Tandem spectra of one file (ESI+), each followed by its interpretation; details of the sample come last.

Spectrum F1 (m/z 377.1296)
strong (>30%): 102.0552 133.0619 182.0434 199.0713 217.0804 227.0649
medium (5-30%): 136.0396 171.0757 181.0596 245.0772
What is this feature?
Tentatively Asp-Glu-Asn, NC(=O)CC(NC(=O)C(CCC(=O)O)NC(=O)C(N)CC(=O)O)C(=O)O or a related isomer (C13H20N4O9, [M+H]+). Estimated probability 0.64. Observed at 1.7 min.
Chance of each structure for C13H20N4O9 [M+H]+: Asp-Glu-Asn, NC(=O)CC(NC(=O)C(CCC(=O)O)NC(=O)C(N)CC(=O)O)C(=O)O 64%; not listed 36%
Peaks: 102.0552 C4H8NO2+; 136.0396 C7H6NO2+; 171.0757 C7H11N2O3+; 181.0596 C8H9N2O3+; 182.0434 C8H8NO4+; 199.0713 C8H11N2O4+; 217.0804 C8H13N2O5+; 227.0649 C9H11N2O5+; 245.0772 C9H13N2O6+

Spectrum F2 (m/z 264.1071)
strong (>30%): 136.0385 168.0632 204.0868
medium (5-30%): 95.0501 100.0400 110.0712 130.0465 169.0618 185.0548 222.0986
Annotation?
Ion C10H18NO7+, likely [M+H]+ of C10H17NO7; structure open. This scan alone may not settle the call. Estimated probability 0.81. Observed at 1.4 min.
Peaks: 100.0400 C4H6NO2+; 136.0385 C7H6NO2+; 204.0868 C8H14NO5+ (loss of C2H4O2)

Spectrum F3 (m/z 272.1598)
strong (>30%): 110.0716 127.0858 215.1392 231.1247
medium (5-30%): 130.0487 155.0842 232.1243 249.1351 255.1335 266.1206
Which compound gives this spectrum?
Ion C12H22N3O4+, likely [M+H]+ of C12H21N3O4; structure open. Estimated probability 0.85. Observed at 2.0 min.
Chance of each structure for C12H21N3O4 [M+H]+: Gly-Pro-Val, CC(C)C(NC(=O)C1CCCN1C(=O)CN)C(=O)O 29%; not listed 71%
Peaks: 110.0716 C5H8N3+; 127.0858 C6H11N2O+; 130.0487 C5H8NO3+; 215.1392 C10H19N2O3+ (loss of C2H3NO); 255.1335 C12H19N2O4+ (loss of NH3)

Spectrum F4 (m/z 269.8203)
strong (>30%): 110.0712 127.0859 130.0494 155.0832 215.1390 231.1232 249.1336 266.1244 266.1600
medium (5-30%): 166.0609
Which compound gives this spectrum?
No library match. Formula: undetermined. Observed at 2.0 min.

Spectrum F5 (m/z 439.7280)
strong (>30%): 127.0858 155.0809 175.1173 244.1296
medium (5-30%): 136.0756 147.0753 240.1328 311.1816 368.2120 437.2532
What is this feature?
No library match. Formula: undetermined. Low-mass fragments fit 147.0753 C5H11N2O3+, 136.0756 C8H10NO+. Often a marker: 136.0756 (tyrosine immonium); isomers are possible. Observed at 2.0 min.

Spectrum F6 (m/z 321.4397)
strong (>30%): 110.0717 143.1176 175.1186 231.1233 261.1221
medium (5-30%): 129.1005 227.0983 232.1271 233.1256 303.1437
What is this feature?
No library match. Formula: undetermined. Observed at 2.1 min.

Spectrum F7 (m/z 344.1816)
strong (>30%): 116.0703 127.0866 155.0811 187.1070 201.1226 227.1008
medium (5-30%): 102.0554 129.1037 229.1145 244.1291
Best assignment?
Ion formula probably C15H26N3O6+. Estimated probability 0.87. Observed at 2.2 min.
Peaks: 102.0554 C4H8NO2+; 116.0703 C5H10NO2+; 127.0866 C6H11N2O+; 155.0811 C7H11N2O2+; 187.1070 C8H15N2O3+; 201.1226 C9H17N2O3+; 227.1008 C10H15N2O4+; 244.1291 C10H18N3O4+

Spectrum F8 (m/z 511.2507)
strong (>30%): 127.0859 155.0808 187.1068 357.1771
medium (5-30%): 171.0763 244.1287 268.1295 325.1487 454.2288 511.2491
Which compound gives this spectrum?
Tentatively CC(NC(=O)C1CCCN1C(=O)CNC(=O)C1CC(O)CN1C(=O)C1CCCN1C(=O)CN)C(=O)O or a related isomer (C22H34N6O8, [M+H]+). Class: Polypeptides. Estimated probability 0.57. Observed at 1.8 min.
Chance of each structure for C22H34N6O8 [M+H]+: CC(NC(=O)C1CCCN1C(=O)CNC(=O)C1CC(O)CN1C(=O)C1CCCN1C(=O)CN)C(=O)O 57%; not listed 43%
Peaks: 127.0859 C6H11N2O+; 155.0808 C7H11N2O2+; 171.0763 C7H11N2O3+; 187.1068 C8H15N2O3+; 244.1287 C10H18N3O4+; 325.1487 C14H21N4O5+; 454.2288 C20H32N5O7+ (loss of C2H3NO); 511.2491 C22H35N6O8+ precursor

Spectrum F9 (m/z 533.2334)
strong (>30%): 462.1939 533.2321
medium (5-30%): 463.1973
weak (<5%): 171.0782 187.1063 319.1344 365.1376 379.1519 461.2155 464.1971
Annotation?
[M+Na]+ of C22H34N6O8; probably CC(NC(=O)C1CCCN1C(=O)CNC(=O)C1CC(O)CN1C(=O)C1CCCN1C(=O)CN)C(=O)O or a near isomer. Estimated probability 0.72. Observed at 1.9 min.
Chance of each structure for C22H34N6O8 [M+Na]+: CC(NC(=O)C1CCCN1C(=O)CNC(=O)C1CC(O)CN1C(=O)C1CCCN1C(=O)CN)C(=O)O 72%; not listed 28%
Peaks: 171.0782 C10H12NaO+; 187.1063 C8H15N2O3+; 365.1376 C9H22N6NaO8+; 533.2321 C22H34N6NaO8+ precursor

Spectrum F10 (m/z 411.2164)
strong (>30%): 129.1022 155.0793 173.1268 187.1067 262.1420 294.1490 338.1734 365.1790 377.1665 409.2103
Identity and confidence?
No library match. Formula: undetermined. Low-mass fragments fit 129.1022 C6H13N2O+. Observed at 2.1 min.

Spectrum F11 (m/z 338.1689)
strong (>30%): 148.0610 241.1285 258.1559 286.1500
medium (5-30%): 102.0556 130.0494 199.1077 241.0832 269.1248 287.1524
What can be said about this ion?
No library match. Formula: undetermined. Low-mass fragments fit 130.0494 C5H8NO3+. Observed at 2.2 min.

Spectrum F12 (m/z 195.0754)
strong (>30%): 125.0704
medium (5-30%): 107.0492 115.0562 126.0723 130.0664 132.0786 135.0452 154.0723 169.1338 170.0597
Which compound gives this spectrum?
Ion C9H11N2O3+, likely [M+H]+ of C9H10N2O3; structure open. This scan alone may not settle the call. Estimated probability 0.78. Observed at 1.9 min.
Peaks: 107.0492 C7H7O+ (loss of C2H4N2O2); 125.0704 C6H9N2O+ (loss of C3H2O2); 154.0723 C7H10N2O2+•

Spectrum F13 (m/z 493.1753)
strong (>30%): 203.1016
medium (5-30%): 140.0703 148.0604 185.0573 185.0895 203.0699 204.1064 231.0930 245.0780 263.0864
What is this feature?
Ion C18H29N4O12+, likely [M+H]+ of C18H28N4O12; structure open. Class: Polypeptides. Estimated probability 0.88. Observed at 1.4 min.
Chance of each structure for C18H28N4O12 [M+H]+: CC(O)C(N)C(=O)NC(CCC(=O)O)C(=O)NC(CC(=O)O)C(=O)NC(CCC(=O)O)C(=O)O (in silico) 12%; not listed 88%
Peaks: 140.0703 C7H10NO2+; 148.0604 C5H10NO4+; 185.0573 C10H7N3O+•; 203.0699 C12H11O3+; 203.1016 C8H15N2O4+; 231.0930 C4H15N4O7+; 245.0780 C12H11N3O3+•; 263.0864 C9H15N2O7+

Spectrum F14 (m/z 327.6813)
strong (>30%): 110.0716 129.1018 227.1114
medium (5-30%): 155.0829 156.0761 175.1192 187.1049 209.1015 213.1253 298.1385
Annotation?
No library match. Formula: undetermined. Observed at 1.6 min.

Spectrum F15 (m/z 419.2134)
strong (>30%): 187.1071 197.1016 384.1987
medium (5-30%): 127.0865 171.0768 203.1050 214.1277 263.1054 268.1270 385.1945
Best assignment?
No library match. Formula: undetermined. Low-mass fragments fit 127.0865 C6H11N2O+. Observed at 2.0 min.

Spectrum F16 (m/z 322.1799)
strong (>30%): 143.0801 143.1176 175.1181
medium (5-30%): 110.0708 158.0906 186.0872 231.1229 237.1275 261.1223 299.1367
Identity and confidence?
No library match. Formula: undetermined. Low-mass fragments fit 143.1176 C7H15N2O+. Observed at 1.9 min.

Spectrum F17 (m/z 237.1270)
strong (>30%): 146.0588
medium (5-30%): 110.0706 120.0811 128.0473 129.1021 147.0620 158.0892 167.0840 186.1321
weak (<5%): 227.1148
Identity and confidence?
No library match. Formula: undetermined. Low-mass fragments fit 129.1021 C6H13N2O+. Observed at 1.9 min.

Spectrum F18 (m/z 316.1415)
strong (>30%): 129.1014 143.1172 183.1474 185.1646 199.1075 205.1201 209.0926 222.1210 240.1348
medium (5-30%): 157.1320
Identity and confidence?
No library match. Ranked ion formulas (unconfirmed): C13H23N3O4P+ (75% of fragment height). Observed at 1.9 min.

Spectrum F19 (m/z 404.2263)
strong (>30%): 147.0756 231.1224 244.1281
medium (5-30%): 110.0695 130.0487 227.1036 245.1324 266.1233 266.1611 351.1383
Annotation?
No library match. Formula: undetermined. Low-mass fragments fit 147.0756 C5H11N2O3+, 130.0487 C5H8NO3+. Observed at 2.0 min.

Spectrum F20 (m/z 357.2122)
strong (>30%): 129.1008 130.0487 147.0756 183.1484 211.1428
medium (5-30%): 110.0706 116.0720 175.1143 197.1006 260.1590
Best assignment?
Ion formula probably C16H29N4O5+. Estimated probability 0.61. Observed at 2.0 min.
Peaks: 110.0706 C5H8N3+; 129.1008 C6H13N2O+; 130.0487 C5H8NO3+; 147.0756 C5H11N2O3+; 183.1484 C10H19N2O+; 211.1428 C11H19N2O2+; 260.1590 C11H22N3O4+ (loss of C5H7NO)

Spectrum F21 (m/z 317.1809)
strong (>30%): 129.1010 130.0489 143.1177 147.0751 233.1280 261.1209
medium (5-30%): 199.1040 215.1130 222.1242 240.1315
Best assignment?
Ion C13H25N4O5+, likely [M+H]+ of C13H24N4O5; structure open. Estimated probability 0.76. Observed at 1.8 min.
Peaks: 129.1010 C6H13N2O+; 130.0489 C5H8NO3+; 143.1177 C7H15N2O+; 147.0751 C5H11N2O3+; 199.1040 C4H15N4O5+; 215.1130 C8H15N4O3+; 222.1242 C11H16N3O2+ (loss of C2H9NO3)

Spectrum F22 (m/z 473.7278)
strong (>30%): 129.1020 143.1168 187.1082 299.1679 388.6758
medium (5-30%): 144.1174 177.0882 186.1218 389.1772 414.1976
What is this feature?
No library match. Formula: undetermined. Low-mass fragments fit 129.1020 C6H13N2O+. Observed at 2.0 min.

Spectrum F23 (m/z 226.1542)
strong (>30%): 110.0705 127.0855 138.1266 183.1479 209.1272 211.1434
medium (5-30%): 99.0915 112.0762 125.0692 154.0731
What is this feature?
Ion formula probably C11H20N3O2+. Estimated probability 0.85. Observed at 1.6 min.
Peaks: 99.0915 C5H11N2+; 110.0705 C5H8N3+; 112.0762 C6H10NO+; 127.0855 C6H11N2O+ (loss of C5H9NO); 138.1266 C9H16N+ (loss of C2H4N2O2); 154.0731 C7H10N2O2+•; 183.1479 C10H19N2O+ (loss of HNCO); 209.1272 C11H17N2O2+ (loss of NH3)

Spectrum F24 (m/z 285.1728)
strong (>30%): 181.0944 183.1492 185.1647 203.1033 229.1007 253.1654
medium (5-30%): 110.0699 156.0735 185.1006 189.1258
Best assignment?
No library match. Formula: undetermined. Observed at 2.1 min.

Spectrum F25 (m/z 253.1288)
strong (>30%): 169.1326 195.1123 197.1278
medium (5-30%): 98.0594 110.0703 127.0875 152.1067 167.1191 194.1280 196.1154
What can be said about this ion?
Tentatively Pro-His, O=C(O)C(Cc1cnc[nH]1)NC(=O)C1CCCN1 or a related isomer (C11H16N4O3, [M+H]+). Class: Carboxylic acids and derivatives. Estimated probability 0.51. Observed at 1.7 min.
Chance of each structure for C11H16N4O3 [M+H]+: Pro-His, O=C(O)C(Cc1cnc[nH]1)NC(=O)C1CCCN1 39%; Histidylproline, NC(Cc1c[nH]cn1)C(=O)N1CCCC1C(=O)O 6%; not listed 55%
Peaks: 98.0594 C5H8NO+; 110.0703 C5H8N3+; 152.1067 C9H14NO+; 169.1326 C9H17N2O+ (loss of C2N2O2); 194.1280 C10H16N3O+ (loss of CHNO2); 195.1123 C10H15N2O2+ (loss of CH2N2O); 197.1278 C10H17N2O2+ (loss of CN2O)

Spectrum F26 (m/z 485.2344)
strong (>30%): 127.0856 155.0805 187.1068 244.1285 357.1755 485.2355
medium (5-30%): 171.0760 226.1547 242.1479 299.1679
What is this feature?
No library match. Formula: undetermined. Observed at 1.3 min.

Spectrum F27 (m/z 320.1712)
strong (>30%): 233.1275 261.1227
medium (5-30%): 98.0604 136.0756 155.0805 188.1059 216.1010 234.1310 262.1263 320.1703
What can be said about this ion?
Tentatively N=C(N)NCCCC1NC(=O)C(Cc2ccc(O)cc2)NC1=O or a related isomer (C15H21N5O3, [M+H]+). Estimated probability 0.66. Observed at 1.8 min.
Chance of each structure for C15H21N5O3 [M+H]+: N=C(N)NCCCC1NC(=O)C(Cc2ccc(O)cc2)NC1=O 66%; not listed 34%
Peaks: 98.0604 C5H8NO+; 136.0756 C8H10NO+; 155.0805 C7H11N2O2+; 188.1059 C12H14NO+; 216.1010 C13H14NO2+; 233.1275 C13H17N2O2+ (loss of C2H5N3O); 261.1227 C14H17N2O3+ (loss of CH5N3); 320.1703 C15H22N5O3+ precursor

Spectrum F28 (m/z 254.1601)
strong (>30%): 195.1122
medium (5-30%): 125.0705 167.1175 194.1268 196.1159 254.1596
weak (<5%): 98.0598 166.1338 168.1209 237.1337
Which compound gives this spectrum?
Tentatively Verpacamide A, NC(N)=NCCCC1NC(=O)C2CCCN2C1=O or a related isomer (C11H19N5O2, [M+H]+). Class: Carboxylic acids and derivatives. Estimated probability 0.59. Observed at 1.3 min.
Chance of each structure for C11H19N5O2 [M+H]+: Verpacamide A, NC(N)=NCCCC1NC(=O)C2CCCN2C1=O 59%; not listed 41%
Peaks: 98.0598 C5H8NO+; 125.0705 C6H9N2O+; 167.1175 C9H15N2O+ (loss of C2H5N3O); 194.1268 C10H16N3O+ (loss of CH4N2O); 195.1122 C10H15N2O2+ (loss of CH5N3); 254.1596 C11H20N5O2+ precursor

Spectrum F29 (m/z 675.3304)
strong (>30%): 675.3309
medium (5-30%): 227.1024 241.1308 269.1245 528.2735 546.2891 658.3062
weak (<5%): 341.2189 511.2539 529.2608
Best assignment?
Ion C27H47N8O12+, likely [M+H]+ of C27H46N8O12; structure open. Estimated probability 0.85. Observed at 2.2 min.
Chance of each structure for C27H46N8O12 [M+H]+: CC(C)CC(NC(=O)C(CCC(=O)O)NC(=O)C(N)CCCN=C(N)N)C(=O)NC(CCC(=O)O)C(=O)NC(CCC(=O)O)C(=O)O 16%; CCC(C)C(NC(=O)C(CCC(=O)O)NC(=O)C(N)CCCNC(=N)N)C(=O)NC(CCC(=O)O)C(=O)NC(CCC(=O)O)C(=O)O (in silico) 5%; not listed 79%

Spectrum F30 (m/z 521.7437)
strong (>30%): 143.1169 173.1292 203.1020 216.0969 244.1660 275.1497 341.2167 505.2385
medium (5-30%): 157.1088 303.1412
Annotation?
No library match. Formula: undetermined. Observed at 1.7 min.

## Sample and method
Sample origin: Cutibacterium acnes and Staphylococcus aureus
Instrument: maXis
Strain: KPA171202 and JE2
Setting: anaerobic culture
Medium: BHI liquid medium
Method: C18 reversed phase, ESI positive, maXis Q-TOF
Treatment: coculture
Material: culture supernatant XAD16 extract
Title: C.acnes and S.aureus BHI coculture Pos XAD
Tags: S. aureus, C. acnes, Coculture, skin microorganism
